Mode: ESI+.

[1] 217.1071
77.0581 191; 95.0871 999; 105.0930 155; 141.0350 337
Tentative composition C10H17O5+. This ion alone may not settle the call. Much of the strong signal is not assigned to this ion. Eluted at 2.8 min.

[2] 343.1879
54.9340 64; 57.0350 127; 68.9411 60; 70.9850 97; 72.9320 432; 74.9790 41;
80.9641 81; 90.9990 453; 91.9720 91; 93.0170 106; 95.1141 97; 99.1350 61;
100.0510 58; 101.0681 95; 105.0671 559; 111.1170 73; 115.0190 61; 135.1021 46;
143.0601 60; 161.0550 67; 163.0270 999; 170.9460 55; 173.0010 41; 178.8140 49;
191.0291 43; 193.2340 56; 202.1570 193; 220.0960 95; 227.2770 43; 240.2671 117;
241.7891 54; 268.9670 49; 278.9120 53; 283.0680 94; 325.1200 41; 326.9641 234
No formula scored well. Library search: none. Eluted at 2.8 min.

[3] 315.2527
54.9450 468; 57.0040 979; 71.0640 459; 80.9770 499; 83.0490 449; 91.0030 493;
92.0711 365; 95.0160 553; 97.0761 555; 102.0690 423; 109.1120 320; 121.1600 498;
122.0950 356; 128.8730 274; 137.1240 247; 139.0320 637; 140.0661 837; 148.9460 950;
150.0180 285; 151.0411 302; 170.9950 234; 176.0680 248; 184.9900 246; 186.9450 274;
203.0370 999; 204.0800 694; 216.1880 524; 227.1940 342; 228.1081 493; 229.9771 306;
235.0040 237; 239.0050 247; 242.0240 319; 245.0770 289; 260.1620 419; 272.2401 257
Tentative composition C18H35O4+. Much of the strong signal is not assigned to this ion. Eluted at 2.8 min.

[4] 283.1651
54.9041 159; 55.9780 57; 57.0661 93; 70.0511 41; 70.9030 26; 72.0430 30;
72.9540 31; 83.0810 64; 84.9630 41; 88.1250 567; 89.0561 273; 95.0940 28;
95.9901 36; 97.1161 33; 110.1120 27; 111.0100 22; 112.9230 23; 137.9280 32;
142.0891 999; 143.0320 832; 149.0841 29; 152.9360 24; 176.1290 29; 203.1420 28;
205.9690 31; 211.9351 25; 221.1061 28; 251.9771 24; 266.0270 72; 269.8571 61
Tentative composition C14H23N2O4+. A better scan would help confirm this. Much of the strong signal is not assigned to this ion. Eluted at 2.8 min.

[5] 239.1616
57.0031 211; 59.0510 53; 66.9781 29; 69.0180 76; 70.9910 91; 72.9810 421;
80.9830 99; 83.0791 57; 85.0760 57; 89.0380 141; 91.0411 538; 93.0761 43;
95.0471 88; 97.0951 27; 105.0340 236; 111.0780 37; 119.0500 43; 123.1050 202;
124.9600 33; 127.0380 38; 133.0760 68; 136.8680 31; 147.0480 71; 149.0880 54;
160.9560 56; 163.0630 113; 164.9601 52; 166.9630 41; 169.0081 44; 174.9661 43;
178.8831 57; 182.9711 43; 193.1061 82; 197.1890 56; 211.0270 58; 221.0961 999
No formula scored well. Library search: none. Eluted at 2.8 min.

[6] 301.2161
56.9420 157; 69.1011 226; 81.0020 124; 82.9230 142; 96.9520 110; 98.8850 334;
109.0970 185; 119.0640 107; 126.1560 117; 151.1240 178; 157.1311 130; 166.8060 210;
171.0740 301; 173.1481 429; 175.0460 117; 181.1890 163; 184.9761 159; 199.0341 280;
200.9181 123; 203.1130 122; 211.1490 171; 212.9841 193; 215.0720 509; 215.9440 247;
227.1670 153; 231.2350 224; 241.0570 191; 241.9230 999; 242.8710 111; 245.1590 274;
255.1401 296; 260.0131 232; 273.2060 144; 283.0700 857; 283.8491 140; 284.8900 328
Tentative composition C20H29O2+. Much of the strong signal is not assigned to this ion. Eluted at 2.8 min.

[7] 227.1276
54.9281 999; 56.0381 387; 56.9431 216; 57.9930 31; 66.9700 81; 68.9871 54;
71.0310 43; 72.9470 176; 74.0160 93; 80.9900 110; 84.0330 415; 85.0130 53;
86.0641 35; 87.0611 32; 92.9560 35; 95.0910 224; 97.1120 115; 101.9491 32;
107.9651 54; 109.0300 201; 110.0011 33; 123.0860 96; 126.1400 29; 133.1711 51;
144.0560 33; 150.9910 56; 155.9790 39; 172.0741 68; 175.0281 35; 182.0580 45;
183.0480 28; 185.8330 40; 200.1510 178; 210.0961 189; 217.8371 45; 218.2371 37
Composition C12H19O4+; not identified further. A better scan would help confirm this. Much of the strong signal is not assigned to this ion. Eluted at 2.8 min.

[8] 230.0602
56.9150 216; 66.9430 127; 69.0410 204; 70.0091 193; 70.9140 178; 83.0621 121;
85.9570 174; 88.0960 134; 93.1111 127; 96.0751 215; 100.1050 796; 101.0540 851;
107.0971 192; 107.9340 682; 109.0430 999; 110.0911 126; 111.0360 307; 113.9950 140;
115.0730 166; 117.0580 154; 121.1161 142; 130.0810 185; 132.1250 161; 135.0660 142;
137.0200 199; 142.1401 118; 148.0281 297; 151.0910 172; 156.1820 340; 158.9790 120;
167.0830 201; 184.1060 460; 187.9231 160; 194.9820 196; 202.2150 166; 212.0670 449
No formula scored well. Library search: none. Eluted at 2.8 min.

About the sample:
Species: Homo sapiens
MS platform: Orbitrap Eclipse
Method: MS/MS in quadrupole linear ion trap
Material: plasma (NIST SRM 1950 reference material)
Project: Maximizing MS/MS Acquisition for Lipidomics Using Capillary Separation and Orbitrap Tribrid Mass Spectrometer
